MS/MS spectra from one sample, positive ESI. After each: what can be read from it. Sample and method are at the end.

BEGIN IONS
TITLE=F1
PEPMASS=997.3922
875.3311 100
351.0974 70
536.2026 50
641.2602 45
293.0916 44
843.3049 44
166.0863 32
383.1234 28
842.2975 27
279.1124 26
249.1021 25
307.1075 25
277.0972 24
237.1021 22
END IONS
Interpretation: No annotation. Energy setting: 27.5.

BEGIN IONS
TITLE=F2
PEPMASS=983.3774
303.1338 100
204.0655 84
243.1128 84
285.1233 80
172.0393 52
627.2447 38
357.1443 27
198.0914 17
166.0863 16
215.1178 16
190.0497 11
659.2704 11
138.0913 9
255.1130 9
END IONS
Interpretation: By mass alone: 166.0863 C9H12NO2+, 138.0913 C8H12NO+. Energy setting: 27.5.

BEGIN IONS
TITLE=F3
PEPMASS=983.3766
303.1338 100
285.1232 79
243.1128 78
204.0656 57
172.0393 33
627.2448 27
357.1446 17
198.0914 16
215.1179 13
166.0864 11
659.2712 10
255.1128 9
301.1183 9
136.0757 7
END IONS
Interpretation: Precursor loses C12H20O10 to 659.2712. By mass alone: 166.0864 C9H12NO2+, 136.0757 C8H10NO+. Energy setting: 27.5.

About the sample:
Species named by the depositors: Hemerocallis fulva
MS platform: Q Exactive
Title: Reference metabolome of Hemerocallis fulva, several tissues, redundant spectra removed
